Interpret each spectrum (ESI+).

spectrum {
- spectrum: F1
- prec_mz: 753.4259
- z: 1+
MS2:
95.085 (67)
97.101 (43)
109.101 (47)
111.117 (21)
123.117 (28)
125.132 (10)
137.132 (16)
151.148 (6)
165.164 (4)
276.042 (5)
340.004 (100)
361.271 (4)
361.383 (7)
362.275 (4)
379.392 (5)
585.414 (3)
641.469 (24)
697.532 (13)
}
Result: Fragments with one fitting formula: 151.148 C11H19+, 137.132 C10H17+, 125.132 C9H17+, 123.117 C9H15+, 111.117 C8H15+, 109.101 C8H13+, 97.101 C7H13+, 95.085 C7H11+. Formula: undetermined. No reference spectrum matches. Elutes at 3866 s.

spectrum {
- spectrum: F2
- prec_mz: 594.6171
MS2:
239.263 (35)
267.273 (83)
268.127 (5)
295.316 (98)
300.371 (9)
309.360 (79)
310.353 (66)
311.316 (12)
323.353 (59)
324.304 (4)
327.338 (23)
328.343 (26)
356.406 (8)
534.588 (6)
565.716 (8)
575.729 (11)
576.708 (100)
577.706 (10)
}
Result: Ion formula C39H80NO2+; adduct and structure open. This scan alone may not settle the call. Elutes at 3870 s.

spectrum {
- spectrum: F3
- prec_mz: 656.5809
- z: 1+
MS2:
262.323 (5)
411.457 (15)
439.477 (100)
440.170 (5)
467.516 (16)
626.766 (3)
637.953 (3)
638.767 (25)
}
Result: Ion formula probably C39H78NO6+. Elutes at 3877 s.
Fragment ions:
  467.516: C32H67O+
  411.457: C28H59O+

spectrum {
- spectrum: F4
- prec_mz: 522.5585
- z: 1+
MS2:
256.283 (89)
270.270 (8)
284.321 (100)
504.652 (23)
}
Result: Ion formula probably C35H72NO+. This scan alone may not settle the call. Elutes at 3882 s.

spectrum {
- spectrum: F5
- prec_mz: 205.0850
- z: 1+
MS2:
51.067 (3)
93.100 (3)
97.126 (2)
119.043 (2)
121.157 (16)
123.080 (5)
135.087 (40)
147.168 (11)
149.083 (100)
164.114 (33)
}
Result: Ion formula probably C12H13O3+. This scan alone may not settle the call. Much of the strong signal is not assigned to this ion. Elutes at 3888 s.

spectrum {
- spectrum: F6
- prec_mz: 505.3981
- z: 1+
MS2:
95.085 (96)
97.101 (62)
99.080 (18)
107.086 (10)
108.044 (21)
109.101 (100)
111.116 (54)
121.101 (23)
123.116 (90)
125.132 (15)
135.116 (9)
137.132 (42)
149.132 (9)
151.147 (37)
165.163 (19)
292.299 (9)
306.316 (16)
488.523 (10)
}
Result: Candidate ion formulas, none certain: C30H53N2O4+, score 0.56. If right, neutral C30H52N2O4, [M+H]+. Under C30H53N2O4+: main product ions: 306.316 C21H40N+, 292.299 C20H38N+, 165.163 C12H21+, 151.147 C11H19+, 149.132 C11H17+, 137.132 C10H17+, 135.116 C10H15+, 125.132 C9H17+, 123.116 C9H15+, 121.101 C9H13+, 111.116 C8H15+, 109.101 C8H13+, 108.044 C6H6NO+, 107.086 C8H11+, 99.080 C6H11O+, 97.101 C7H13+, 95.085 C7H11+. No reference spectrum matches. Elutes at 3888 s.

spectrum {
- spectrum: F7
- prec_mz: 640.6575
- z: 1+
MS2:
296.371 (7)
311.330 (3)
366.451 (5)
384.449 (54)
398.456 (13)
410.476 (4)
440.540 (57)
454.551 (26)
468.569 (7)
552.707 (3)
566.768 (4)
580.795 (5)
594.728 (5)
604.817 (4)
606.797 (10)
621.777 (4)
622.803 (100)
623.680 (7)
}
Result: Ion formula probably C41H86NO3+. This scan alone may not settle the call. Elutes at 3889 s.

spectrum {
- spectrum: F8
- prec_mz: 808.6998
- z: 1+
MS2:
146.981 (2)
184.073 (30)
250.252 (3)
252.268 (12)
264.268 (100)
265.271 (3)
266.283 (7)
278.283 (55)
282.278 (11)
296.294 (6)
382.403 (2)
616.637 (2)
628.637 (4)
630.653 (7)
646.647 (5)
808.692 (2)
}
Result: Likely formula C49H95NO8 ([M+H-H2O]+, ion C49H94NO7+). Elutes at 3892 s.
Fragment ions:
  808.692: C49H94NO7+ (precursor)
  646.647: C43H84NO2+
  630.653: C43H84NO+
  296.294: C19H38NO+
  282.278: C18H36NO+
  278.283: C19H36N+
  266.283: C18H36N+
  264.268: C18H34N+
  252.268: C17H34N+
  184.073: C9H12O4+•

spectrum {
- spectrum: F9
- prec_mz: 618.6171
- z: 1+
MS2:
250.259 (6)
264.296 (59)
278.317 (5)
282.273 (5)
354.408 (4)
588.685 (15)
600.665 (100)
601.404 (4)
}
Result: Ion formula C41H80NO2+; adduct and structure open. This scan alone may not settle the call. Much of the strong signal is not assigned to this ion. Elutes at 3900 s.

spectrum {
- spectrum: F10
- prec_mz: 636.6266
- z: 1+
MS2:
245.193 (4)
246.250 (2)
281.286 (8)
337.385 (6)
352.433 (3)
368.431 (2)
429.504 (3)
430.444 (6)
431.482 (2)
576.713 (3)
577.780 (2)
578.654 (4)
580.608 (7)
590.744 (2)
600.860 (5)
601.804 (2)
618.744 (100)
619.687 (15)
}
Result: Ion formula probably C41H82NO3+. Elutes at 3902 s.

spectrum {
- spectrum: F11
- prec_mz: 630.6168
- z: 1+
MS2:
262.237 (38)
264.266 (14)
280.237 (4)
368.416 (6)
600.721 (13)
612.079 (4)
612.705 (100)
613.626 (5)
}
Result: Ion formula C42H80NO2+; adduct and structure open. This scan alone may not settle the call. Much of the strong signal is not assigned to this ion. Elutes at 3908 s.

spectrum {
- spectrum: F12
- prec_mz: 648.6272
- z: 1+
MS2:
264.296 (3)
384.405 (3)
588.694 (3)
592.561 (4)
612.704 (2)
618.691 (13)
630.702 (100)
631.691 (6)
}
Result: Ion formula C42H82NO3+; adduct and structure open. This scan alone may not settle the call. Elutes at 3908 s.

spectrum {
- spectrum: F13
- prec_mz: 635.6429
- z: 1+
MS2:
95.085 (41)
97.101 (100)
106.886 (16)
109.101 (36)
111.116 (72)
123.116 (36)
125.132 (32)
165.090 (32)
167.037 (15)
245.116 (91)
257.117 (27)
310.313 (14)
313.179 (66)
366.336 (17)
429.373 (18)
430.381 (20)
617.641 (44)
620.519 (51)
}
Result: Fragments with one fitting formula: 125.132 C9H17+, 123.116 C9H15+, 111.116 C8H15+, 109.101 C8H13+, 97.101 C7H13+, 95.085 C7H11+. Formula: undetermined. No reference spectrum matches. Elutes at 3921 s.

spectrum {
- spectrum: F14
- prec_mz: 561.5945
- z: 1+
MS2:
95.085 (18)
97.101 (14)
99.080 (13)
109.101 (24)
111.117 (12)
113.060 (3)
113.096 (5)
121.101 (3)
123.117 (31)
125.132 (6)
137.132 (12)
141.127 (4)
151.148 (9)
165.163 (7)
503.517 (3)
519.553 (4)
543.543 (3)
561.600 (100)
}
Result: Fragments with one fitting formula: 165.163 C12H21+, 151.148 C11H19+, 137.132 C10H17+, 125.132 C9H17+, 123.117 C9H15+, 121.101 C9H13+, 111.117 C8H15+, 109.101 C8H13+, 97.101 C7H13+, 95.085 C7H11+. Candidate ion formulas, none certain: C39H77O+, score 0.38. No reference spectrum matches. Elutes at 3923 s.

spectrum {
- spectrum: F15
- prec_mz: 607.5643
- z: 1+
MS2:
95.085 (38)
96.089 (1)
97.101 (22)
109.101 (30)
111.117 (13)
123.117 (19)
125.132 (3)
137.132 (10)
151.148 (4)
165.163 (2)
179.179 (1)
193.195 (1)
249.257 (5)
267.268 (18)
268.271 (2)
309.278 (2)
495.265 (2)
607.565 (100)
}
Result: Ion formula C39H75O4+; adduct and structure open. Class: Glycerolipids. Elutes at 3927 s.
Fragment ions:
  607.565: C39H75O4+ (precursor)
  309.278: C20H37O2+
  267.268: C18H35O+
  249.257: C18H33+
  165.163: C12H21+
  151.148: C11H19+
  137.132: C10H17+
  125.132: C9H17+
  123.117: C9H15+
  111.117: C8H15+
  109.101: C8H13+
  97.101: C7H13+
  95.085: C7H11+

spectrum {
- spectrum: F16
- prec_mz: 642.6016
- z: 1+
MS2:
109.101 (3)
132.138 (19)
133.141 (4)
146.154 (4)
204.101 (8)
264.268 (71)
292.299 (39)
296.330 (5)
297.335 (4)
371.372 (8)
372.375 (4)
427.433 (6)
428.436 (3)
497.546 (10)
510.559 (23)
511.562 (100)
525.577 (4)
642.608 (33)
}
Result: Ion formula probably C39H80NO5+. Elutes at 3927 s.
Fragment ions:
  642.608: C39H80NO5+ (precursor)
  510.559: C34H72NO+
  296.330: C20H42N+
  292.299: C20H38N+
  264.268: C18H34N+
  132.138: C7H18NO+

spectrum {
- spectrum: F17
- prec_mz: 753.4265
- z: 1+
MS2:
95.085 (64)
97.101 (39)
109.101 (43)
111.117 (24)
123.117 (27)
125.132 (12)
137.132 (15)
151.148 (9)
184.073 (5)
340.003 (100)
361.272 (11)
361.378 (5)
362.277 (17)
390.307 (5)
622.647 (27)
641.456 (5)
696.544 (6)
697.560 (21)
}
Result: Fragments with one fitting formula: 151.148 C11H19+, 137.132 C10H17+, 125.132 C9H17+, 123.117 C9H15+, 111.117 C8H15+, 109.101 C8H13+, 97.101 C7H13+, 95.085 C7H11+. Formula: undetermined. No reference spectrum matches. Elutes at 3929 s.

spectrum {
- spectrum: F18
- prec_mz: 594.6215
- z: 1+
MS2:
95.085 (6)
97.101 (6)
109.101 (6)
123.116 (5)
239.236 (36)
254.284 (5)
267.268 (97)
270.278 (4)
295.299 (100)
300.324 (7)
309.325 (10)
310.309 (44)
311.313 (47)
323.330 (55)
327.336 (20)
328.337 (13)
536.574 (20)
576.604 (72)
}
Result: Fragments with one fitting formula: 109.101 C8H13+, 97.101 C7H13+, 95.085 C7H11+. Formula: undetermined. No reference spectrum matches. Elutes at 3930 s.

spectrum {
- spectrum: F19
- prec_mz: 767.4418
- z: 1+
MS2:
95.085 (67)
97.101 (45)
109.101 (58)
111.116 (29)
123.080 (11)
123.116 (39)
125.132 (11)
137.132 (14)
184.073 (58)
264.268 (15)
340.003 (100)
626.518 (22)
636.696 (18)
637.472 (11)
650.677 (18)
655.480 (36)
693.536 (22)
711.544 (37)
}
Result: Fragments with one fitting formula: 137.132 C10H17+, 125.132 C9H17+, 123.116 C9H15+, 111.116 C8H15+, 109.101 C8H13+, 97.101 C7H13+, 95.085 C7H11+. Formula: undetermined. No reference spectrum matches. Elutes at 3931 s.

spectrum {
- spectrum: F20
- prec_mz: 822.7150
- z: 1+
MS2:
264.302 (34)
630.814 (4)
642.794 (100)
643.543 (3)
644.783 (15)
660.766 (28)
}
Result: Ion formula C50H96NO7+; adduct and structure open. This scan alone may not settle the call. Much of the strong signal is not assigned to this ion. Elutes at 3932 s.

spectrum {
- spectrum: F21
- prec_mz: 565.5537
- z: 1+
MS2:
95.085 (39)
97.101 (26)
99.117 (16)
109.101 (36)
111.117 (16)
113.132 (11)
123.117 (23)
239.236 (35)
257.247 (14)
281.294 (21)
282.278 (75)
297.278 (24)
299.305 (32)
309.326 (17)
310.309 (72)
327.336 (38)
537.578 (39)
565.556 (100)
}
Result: Fragments with one fitting formula: 123.117 C9H15+, 113.132 C8H17+, 111.117 C8H15+, 109.101 C8H13+, 99.117 C7H15+, 97.101 C7H13+, 95.085 C7H11+. Formula: undetermined. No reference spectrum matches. Elutes at 3934 s.

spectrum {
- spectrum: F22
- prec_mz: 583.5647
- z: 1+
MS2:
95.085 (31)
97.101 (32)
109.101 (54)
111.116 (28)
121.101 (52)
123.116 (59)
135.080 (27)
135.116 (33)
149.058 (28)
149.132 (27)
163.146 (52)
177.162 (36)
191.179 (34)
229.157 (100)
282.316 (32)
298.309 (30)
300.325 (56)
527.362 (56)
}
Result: Fragments with one fitting formula: 149.132 C11H17+, 135.116 C10H15+, 123.116 C9H15+, 121.101 C9H13+, 111.116 C8H15+, 109.101 C8H13+, 97.101 C7H13+, 95.085 C7H11+. Formula: undetermined. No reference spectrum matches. Elutes at 3935 s.

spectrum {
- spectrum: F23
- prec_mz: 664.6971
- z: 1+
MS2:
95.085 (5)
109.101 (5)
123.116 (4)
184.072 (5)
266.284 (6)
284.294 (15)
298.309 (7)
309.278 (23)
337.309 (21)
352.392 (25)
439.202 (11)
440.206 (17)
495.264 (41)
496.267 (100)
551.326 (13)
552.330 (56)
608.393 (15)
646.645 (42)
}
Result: Likely inorganic or metal-containing ion. This scan alone may not settle the call. Elutes at 3942 s.

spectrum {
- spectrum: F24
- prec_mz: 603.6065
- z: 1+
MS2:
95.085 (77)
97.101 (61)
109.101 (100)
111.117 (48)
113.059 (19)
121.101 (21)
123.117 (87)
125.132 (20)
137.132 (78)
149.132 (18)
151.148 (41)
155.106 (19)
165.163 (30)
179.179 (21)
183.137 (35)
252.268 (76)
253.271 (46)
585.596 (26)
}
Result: Neutral losses: H2O to 585.596. Candidate ion formulas, none certain: C41H79O2+, score 0.88. Under C41H79O2+: fragment formulas: 585.596 C41H77O+, 183.137 C11H19O2+, 179.179 C13H23+, 165.163 C12H21+, 155.106 C9H15O2+, 151.148 C11H19+, 149.132 C11H17+, 137.132 C10H17+, 125.132 C9H17+, 123.117 C9H15+, 121.101 C9H13+, 113.059 C6H9O2+, 111.117 C8H15+, 109.101 C8H13+, 97.101 C7H13+, 95.085 C7H11+. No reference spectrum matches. Elutes at 3945 s.

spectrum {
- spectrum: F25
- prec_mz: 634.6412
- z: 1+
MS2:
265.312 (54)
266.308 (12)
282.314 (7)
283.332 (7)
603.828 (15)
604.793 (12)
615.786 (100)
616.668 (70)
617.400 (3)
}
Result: Likely inorganic or metal-containing ion. Elutes at 3949 s.

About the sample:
Species: Homo sapiens
Mass spectrometer: LTQ Orbitrap Velos
Treatment: mock infection (control)
Time: 36 h
Method: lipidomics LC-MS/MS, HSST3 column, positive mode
Material: primary lung fibroblasts
Study: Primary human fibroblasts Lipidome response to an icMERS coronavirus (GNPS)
